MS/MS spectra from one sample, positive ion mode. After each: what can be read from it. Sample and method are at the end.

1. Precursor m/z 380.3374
strong (>30%): 89.0598 133.0860 363.3112 [C20H43O5+ loss of NH3]
medium (5-30%): 195.1229 [C8H19O5+ loss of C12H27N] 85.1013 [C6H13+] 177.1122 107.0705 [C4H11O3+] 151.0962 [C6H15O4+]
weak (<5%): 97.1011 339.1587 257.2487
Likely 3,6,9,12-Tetraoxatetracosan-1-ol, CCCCCCCCCCCCOCCOCCOCCOCCO or a close isomer (C20H42O5, [M+NH4]+). Likely class: Organooxygen compounds. Retention 693 s.
Structure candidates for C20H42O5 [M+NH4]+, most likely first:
- 3,6,9,12-Tetraoxatetracosan-1-ol, CCCCCCCCCCCCOCCOCCOCCOCCO 83%
- 2-[2-[2-[2-(3-methylundecoxy)ethoxy]ethoxy]ethoxy]ethanol, CCCCCCCCC(C)CCOCCOCCOCCOCCO 6%
- something else 11%

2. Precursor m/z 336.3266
strong (>30%): 95.0856 [C7H11+] 81.0701 [C6H9+] 89.0598 109.1013 [C8H13+] 83.0857 [C6H11+] 319.3011 97.1013 [C7H13+] 151.0967 301.2892 [C22H37+ loss of H2O + NH3] 121.1013 [C9H13+]
medium (5-30%): 123.1169 [C9H15+] 133.1013 [C10H13+] 135.1169 [C10H15+] 93.0700 [C7H9+]
Tentative composition C22H42NO+. Retention 679 s.

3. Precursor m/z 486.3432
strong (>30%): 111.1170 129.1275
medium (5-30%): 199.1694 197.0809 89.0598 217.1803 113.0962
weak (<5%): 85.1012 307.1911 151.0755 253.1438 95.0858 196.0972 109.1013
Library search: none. Candidate ion formulas, none certain: C26H48NO7+, score 0.76. If C26H48NO7+: main product ions: 217.1803 C12H25O3+, 199.1694 C12H23O2+, 197.0809 C10H13O4+, 129.1275 C8H17O+, 113.0962 C7H13O+, 111.1170 C8H15+. Retention 671 s.

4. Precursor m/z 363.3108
strong (>30%): 89.0598 149.0236 133.0860
medium (5-30%): 195.1227 [C8H19O5+ loss of C12H24] 85.1012 [C6H13+] 95.0856 [C7H11+] 345.2789 81.0701 [C6H9+] 107.0858 [C8H11+] 123.1169 [C9H15+] 109.1013 [C8H13+] 149.1324 [C11H17+] 159.1166 [C12H15+] 135.1171 [C10H15+]
Tentatively 3,6,9,12-Tetraoxatetracosan-1-ol, CCCCCCCCCCCCOCCOCCOCCOCCO or a related isomer (C20H42O5, [M+H]+). Likely class: Organooxygen compounds. This scan alone may not settle the call. Retention 695 s.
Structure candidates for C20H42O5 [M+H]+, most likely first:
- 3,6,9,12-Tetraoxatetracosan-1-ol, CCCCCCCCCCCCOCCOCCOCCOCCO 27%
- 2-[2-[2-[2-(3-methylundecoxy)ethoxy]ethoxy]ethoxy]ethanol, CCCCCCCCC(C)CCOCCOCCOCCOCCO 3%
- something else 70%

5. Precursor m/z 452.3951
strong (>30%): 89.0599 239.1492 [C10H23O6+] 133.0861
medium (5-30%): 177.1126 85.1013 [C6H13+] 151.0966 [C6H15O4+] 195.1228 [C8H19O5+]
weak (<5%): 107.0704 83.0860 109.1012 149.0233 81.0701 87.0441
Likely CCCCCCCCCCCCCCOCCOCCOCCOCCOCCO or a close isomer (C24H50O6, [M+NH4]+). Likely class: Organooxygen compounds. Retention 678 s.
Structure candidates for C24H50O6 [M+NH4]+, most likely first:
- CCCCCCCCCCCCCCOCCOCCOCCOCCOCCO 74%
- something else 26%

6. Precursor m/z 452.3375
strong (>30%): 165.0548 [C9H9O3+]
medium (5-30%): 141.1274 [C9H17O+] 305.1739 81.0703 [C6H9+] 89.0599 95.0857 [C7H11+] 149.0235 [C8H5O3+] 123.1168 [C9H15+] 83.0858 [C6H11+] 109.1013 [C8H13+] 221.1176 [C13H17O3+] 85.1015 [C6H13+] 399.3268
weak (<5%): 107.0856 [C8H11+]
Ion C26H46NO5+, likely [M+NH4]+ of C26H42O5; structure open. Retention 673 s.

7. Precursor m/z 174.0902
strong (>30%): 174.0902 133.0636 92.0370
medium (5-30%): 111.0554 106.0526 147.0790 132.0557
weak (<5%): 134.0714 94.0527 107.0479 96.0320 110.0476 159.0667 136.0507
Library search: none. No confident formula. Precursor loses HCN to 147.0790. Low-mass fragments fit 134.0714 C7H8N3+, 132.0557 C7H6N3+. Retention 676 s.

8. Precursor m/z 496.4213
strong (>30%): 89.0599 133.0861 283.1757 [C12H27O7+]
medium (5-30%): 177.1123 85.1014 [C6H13+]
weak (<5%): 117.0913 95.0856 195.1233 107.0705 221.1179 239.1499 87.0441 141.1643 83.0856
Ion C26H58NO7+, likely [M+NH4]+ of C26H54O7; structure open. Likely class: Organooxygen compounds. Retention 677 s.
Structure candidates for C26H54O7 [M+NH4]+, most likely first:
- 3,6,9,12,15,18-Hexaoxadotriacontan-1-ol, CCCCCCCCCCCCCCOCCOCCOCCOCCOCCOCCO 30%
- CCCCCCCCCCCCC(C)OCCOCCOCCOCCOCCOCCO (in silico) 7%
- something else 63%

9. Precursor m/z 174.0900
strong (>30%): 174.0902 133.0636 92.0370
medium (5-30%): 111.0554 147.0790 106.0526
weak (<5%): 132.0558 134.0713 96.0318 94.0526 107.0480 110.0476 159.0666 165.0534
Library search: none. No confident formula. Precursor loses HCN to 147.0790. Low-mass fragments fit 134.0713 C7H8N3+, 132.0558 C7H6N3+. Retention 694 s.

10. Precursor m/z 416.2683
strong (>30%): 89.0599 [C4H9O2+] 216.1387 [C14H18NO+] 319.2848 [C18H39O4+ loss of H3NO3S] 151.0967 [C6H15O4+] 133.0862 [C6H13O3+]
medium (5-30%): 217.1227 [C14H17O2+ loss of C4H25NO5S] 177.0909 [C11H13O2+] 85.1013 [C6H13+] 188.1071 [C12H14NO+] 149.0601 [C9H9O2+] 234.1494 107.0703 [C4H11O3+] 234.1863 [C15H24NO+ loss of C3H18O6S] 97.1013 [C7H13+]
Ion formula C18H42NO7S+; adduct and structure open. Likely class: Organic sulfuric acids and derivatives. This scan alone may not settle the call. Retention 686 s.

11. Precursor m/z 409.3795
strong (>30%): 210.1855 [C13H24NO+ loss of C12H25NO]
medium (5-30%): 117.0548 227.2122 [C13H27N2O+ loss of C12H22O]
weak (<5%): 118.0582 95.0856 109.1013 409.3801 [C25H49N2O2+ precursor] 81.0702 209.1178 89.0597
Tentative composition C25H49N2O2+. Retention 672 s.

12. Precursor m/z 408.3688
strong (>30%): 195.1229 [C8H19O5+] 89.0598 133.0861
medium (5-30%): 151.0966 [C6H15O4+] 85.1013 [C6H13+] 177.1125 107.0705 [C4H11O3+]
weak (<5%): 117.0914 95.0855 81.0700
Tentatively 2-[2-[2-(2-tetradecoxyethoxy)ethoxy]ethoxy]ethanol, CCCCCCCCCCCCCCOCCOCCOCCOCCO or a related isomer (C22H46O5, [M+NH4]+). Likely class: Organooxygen compounds. Retention 678 s.
Structure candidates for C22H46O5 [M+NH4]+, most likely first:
- 2-[2-[2-(2-tetradecoxyethoxy)ethoxy]ethoxy]ethanol, CCCCCCCCCCCCCCOCCOCCOCCOCCO 64%
- something else 36%

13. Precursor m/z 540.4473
strong (>30%): 89.0598 133.0861 327.2018 [C14H31O8+]
medium (5-30%): 177.1125
weak (<5%): 113.0600 [C6H9O2+] 85.1014 [C6H13+] 239.1489 [C10H23O6+] 283.1751 [C12H27O7+] 95.0858 [C7H11+] 221.1380 135.1167 83.0858 97.1014 131.0709
Tentatively CCCCCCCCCCCCCCOCCOCCOCCOCCOCCOCCOCCO or a related isomer (C28H58O8, [M+NH4]+). Likely class: Organooxygen compounds. Retention 677 s.
Structure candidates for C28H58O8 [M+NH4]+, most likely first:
- CCCCCCCCCCCCCCOCCOCCOCCOCCOCCOCCOCCO 59%
- something else 41%

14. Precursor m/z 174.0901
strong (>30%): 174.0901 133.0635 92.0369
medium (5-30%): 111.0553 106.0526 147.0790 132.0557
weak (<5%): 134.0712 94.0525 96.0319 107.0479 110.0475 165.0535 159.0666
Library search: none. No confident formula. Precursor loses HCN to 147.0790. Low-mass fragments fit 132.0557 C7H6N3+. Retention 688 s.

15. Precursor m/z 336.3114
strong (>30%): 89.0599 151.0968 [C6H15O4+ loss of C12H27N] 280.1914 133.0862
medium (5-30%): 319.2827 85.1013 [C6H13+] 95.0857 [C7H11+] 81.0702 [C6H9+] 181.0863 100.1123 109.1014 [C8H13+] 97.1014 [C7H13+] 107.0703 [C4H11O3+] 83.0859 [C6H11+]
Tentatively Triethylene Glycol Monododecyl Ether, CCCCCCCCCCCCOCCOCCOCCO or a related isomer (C18H38O4, [M+NH4]+). Likely class: Organooxygen compounds. Retention 685 s.
Structure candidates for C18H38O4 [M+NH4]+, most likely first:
- Triethylene Glycol Monododecyl Ether, CCCCCCCCCCCCOCCOCCOCCO 57%
- something else 43%

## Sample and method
Source given for the study: environmental samples
Acquired on: Q Exactive
Study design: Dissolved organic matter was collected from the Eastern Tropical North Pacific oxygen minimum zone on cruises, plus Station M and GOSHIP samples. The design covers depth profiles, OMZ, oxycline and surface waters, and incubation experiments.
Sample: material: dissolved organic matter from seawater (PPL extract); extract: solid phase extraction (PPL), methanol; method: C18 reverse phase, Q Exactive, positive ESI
Dataset: Lab ETNP 2017 and 2018
Tags: DOM, marine metabolomes
